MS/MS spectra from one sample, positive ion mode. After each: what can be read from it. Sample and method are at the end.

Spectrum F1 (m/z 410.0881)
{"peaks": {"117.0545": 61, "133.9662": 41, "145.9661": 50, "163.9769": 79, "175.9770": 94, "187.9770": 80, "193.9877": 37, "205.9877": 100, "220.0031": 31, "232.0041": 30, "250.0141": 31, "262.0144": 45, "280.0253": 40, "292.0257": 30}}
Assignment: Probably not a sample metabolite as such: iron adduct ion, FeC14H26O10+. Confidence 0.69. Retention time: 84 s.

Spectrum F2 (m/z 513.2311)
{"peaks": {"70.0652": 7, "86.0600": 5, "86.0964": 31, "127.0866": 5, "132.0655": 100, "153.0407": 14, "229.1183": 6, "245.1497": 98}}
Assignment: Tentative composition C21H33N6O9+. This ion alone may not settle the call. Confidence 0.75. Retention time: 78 s.
Annotated peaks: m/z 70.0652 C4H8N+; m/z 86.0600 C4H8NO+; m/z 86.0964 C5H12N+; m/z 127.0866 C6H11N2O+; m/z 132.0655 C5H10NO3+; m/z 153.0407 C5H5N4O2+; m/z 229.1183 C10H17N2O4+; m/z 245.1497 C11H21N2O4+

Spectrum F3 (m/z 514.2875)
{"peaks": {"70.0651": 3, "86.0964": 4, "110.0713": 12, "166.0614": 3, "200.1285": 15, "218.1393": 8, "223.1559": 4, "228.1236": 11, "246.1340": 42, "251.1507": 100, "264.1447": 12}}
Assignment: Tentative composition C23H40N5O8+. Confidence 0.51. Retention time: 83 s.
Annotated peaks: m/z 86.0964 C5H12N+; m/z 110.0713 C5H8N3+; m/z 200.1285 C10H18NO3+; m/z 246.1340 C11H20NO5+; m/z 251.1507 C12H19N4O2+

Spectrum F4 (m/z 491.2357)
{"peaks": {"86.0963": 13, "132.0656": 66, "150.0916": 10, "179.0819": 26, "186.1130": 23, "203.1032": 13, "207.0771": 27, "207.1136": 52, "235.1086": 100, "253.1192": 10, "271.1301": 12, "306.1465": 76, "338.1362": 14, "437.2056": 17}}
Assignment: Low-mass fragments fit 150.0916 C9H12NO+, 132.0656 C5H10NO3+, 86.0963 C5H12N+. Ranked ion formulas (unconfirmed): C20H35N4O10+ (96% of fragment height). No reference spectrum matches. Retention time: 78 s.

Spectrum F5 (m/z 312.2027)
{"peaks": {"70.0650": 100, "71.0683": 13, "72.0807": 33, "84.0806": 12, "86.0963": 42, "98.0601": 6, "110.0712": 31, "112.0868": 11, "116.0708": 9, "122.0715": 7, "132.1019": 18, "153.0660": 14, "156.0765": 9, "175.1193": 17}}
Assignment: Low-mass fragments fit 156.0765 C6H10N3O2+, 153.0660 C7H9N2O2+, 132.1019 C6H14NO2+, 122.0715 C6H8N3+, 112.0868 C5H10N3+, 110.0712 C5H8N3+, 98.0601 C5H8NO+, 86.0963 C5H12N+, 84.0806 C5H10N+, 72.0807 C4H10N+, 70.0650 C4H8N+. Often a marker: 110.0712 (histidine immonium), 86.0963 (leucine or isoleucine immonium), 70.0650 (proline immonium); isomers are possible. Ranked ion formulas (unconfirmed): C13H30NO7+ (50% of fragment height). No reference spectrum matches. Retention time: 78 s.

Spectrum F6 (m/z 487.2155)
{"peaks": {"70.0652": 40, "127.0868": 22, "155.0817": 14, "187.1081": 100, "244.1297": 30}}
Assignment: Low-mass fragments fit 155.0817 C7H11N2O2+, 127.0868 C6H11N2O+, 70.0652 C4H8N+. Often a marker: 70.0652 (proline immonium); isomers are possible. Ranked ion formulas (unconfirmed): C19H31N6O9+ (100% of fragment height). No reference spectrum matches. Retention time: 77 s.

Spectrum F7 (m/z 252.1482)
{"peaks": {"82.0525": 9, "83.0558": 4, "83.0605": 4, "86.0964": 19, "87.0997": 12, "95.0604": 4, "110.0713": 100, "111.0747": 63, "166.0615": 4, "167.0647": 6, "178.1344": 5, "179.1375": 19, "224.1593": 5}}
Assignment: Low-mass fragments fit 110.0713 C5H8N3+, 86.0964 C5H12N+. Often a marker: 110.0713 (histidine immonium), 86.0964 (leucine or isoleucine immonium); isomers are possible. No confident formula. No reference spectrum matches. Retention time: 84 s.

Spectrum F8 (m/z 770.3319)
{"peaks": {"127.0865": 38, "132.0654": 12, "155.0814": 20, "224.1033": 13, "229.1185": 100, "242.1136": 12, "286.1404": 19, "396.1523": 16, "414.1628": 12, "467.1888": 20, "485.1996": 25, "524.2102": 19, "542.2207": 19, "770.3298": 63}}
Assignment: Low-mass fragments fit 155.0814 C7H11N2O2+, 132.0654 C5H10NO3+, 127.0865 C6H11N2O+. No confident formula. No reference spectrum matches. Retention time: 82 s.

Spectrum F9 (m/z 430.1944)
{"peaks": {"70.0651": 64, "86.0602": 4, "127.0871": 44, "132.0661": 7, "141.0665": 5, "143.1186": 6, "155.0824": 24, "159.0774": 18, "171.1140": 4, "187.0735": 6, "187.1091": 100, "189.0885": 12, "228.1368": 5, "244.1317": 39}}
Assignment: Ion C17H28N5O8+, likely [M+H]+ of C17H27N5O8; structure open. Confidence 0.96. Retention time: 82 s.
Annotated peaks: m/z 70.0651 C4H8N+; m/z 127.0871 C6H11N2O+; m/z 132.0661 C5H10NO3+; m/z 141.0665 C6H9N2O2+; m/z 143.1186 C7H15N2O+; m/z 155.0824 C7H11N2O2+; m/z 159.0774 C6H11N2O3+; m/z 244.1317 C13H16N4O+•
Possible structures for C17H27N5O8 [M+H]+ (probability): CC(NC(=O)C1CCCN1C(=O)CNC(=O)C(C)NC(=O)C(N)CC(=O)O)C(=O)O (in silico): 15%; none of these: 85%

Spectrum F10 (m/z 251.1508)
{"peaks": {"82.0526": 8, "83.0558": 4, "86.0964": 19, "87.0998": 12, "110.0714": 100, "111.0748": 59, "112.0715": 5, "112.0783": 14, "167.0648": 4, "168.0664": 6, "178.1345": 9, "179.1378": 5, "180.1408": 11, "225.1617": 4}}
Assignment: Tentative composition C12H19N4O2+. Likely class: Carboxylic acids and derivatives. Confidence 0.82. Retention time: 84 s.
Annotated peaks: m/z 86.0964 C5H12N+; m/z 110.0714 C5H8N3+; m/z 178.1345 C10H16N3+

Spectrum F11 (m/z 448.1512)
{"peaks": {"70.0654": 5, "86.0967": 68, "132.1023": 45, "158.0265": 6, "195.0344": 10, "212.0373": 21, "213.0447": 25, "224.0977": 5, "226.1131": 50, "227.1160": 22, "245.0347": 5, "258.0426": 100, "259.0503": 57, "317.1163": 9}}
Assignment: Low-mass fragments fit 132.1023 C6H14NO2+, 86.0967 C5H12N+, 70.0654 C4H8N+. Often a marker: 86.0967 (leucine or isoleucine immonium); isomers are possible. No confident formula. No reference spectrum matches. Retention time: 78 s.

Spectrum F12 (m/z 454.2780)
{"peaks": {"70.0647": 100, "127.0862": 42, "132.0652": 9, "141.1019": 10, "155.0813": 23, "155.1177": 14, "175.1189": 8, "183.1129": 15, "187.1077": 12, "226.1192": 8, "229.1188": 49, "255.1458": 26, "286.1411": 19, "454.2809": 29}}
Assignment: Ion C20H36N7O5+, likely [M+H]+ of C20H35N7O5; structure open. Confidence 0.77. Retention time: 82 s.
Annotated peaks: m/z 70.0647 C4H8N+; m/z 127.0862 C6H11N2O+; m/z 132.0652 C5H10NO3+; m/z 141.1019 C7H13N2O+; m/z 155.0813 C7H11N2O2+; m/z 155.1177 C8H15N2O+; m/z 175.1189 C6H15N4O2+; m/z 183.1129 C9H15N2O2+; m/z 187.1077 C8H15N2O3+; m/z 226.1192 C10H16N3O3+; m/z 255.1458 C11H19N4O3+; m/z 454.2809 C20H36N7O5+ (precursor)

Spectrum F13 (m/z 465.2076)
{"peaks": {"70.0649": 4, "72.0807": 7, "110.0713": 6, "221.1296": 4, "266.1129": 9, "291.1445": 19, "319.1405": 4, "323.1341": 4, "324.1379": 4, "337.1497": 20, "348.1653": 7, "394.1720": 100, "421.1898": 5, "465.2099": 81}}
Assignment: Ion C18H30N6NaO7+, likely [M+Na]+ of C18H30N6O7; structure open. Likely class: Polypeptides. This ion alone may not settle the call. Confidence 0.73. Retention time: 83 s.
Annotated peaks: m/z 70.0649 C4H8N+; m/z 72.0807 C4H10N+; m/z 110.0713 C5H8N3+; m/z 319.1405 C15H19N4O4+; m/z 348.1653 C14H23N5NaO4+; m/z 394.1720 C17H24N5O6+; m/z 465.2099 C18H30N6NaO7+ (precursor)

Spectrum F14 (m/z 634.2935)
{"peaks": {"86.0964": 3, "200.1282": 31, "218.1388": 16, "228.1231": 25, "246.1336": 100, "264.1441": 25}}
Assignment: Ranked ion formulas (unconfirmed): C25H48NO17+ (96% of fragment height). Assuming C25H48NO17+: fragments: 264.1441 C11H22NO6+, 246.1336 C11H20NO5+, 228.1231 C11H18NO4+, 218.1388 C10H20NO4+, 200.1282 C10H18NO3+. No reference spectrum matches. Retention time: 83 s.

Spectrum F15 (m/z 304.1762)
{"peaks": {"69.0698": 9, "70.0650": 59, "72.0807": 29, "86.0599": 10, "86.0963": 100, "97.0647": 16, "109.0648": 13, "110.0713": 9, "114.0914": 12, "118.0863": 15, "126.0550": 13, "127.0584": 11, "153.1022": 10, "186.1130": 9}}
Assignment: Ranked ion formulas (unconfirmed): C14H26NO6+ (84% of fragment height). Assuming C14H26NO6+: fragments: 186.1130 C9H16NO3+, 126.0550 C6H8NO2+, 118.0863 C5H12NO2+, 114.0914 C6H12NO+, 109.0648 C7H9O+, 97.0647 C6H9O+, 86.0963 C5H12N+, 86.0599 C4H8NO+, 72.0807 C4H10N+, 70.0650 C4H8N+, 69.0698 C5H9+. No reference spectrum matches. Retention time: 77 s.

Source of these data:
Species: Burkholderia
Mass spectrometer: Orbitrap ID-X
Preparation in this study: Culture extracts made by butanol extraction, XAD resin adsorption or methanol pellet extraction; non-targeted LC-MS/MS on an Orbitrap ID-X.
Sample: extract: butanol; method: Orbitrap ID-X LC-MS/MS; medium: 2S4G
Title: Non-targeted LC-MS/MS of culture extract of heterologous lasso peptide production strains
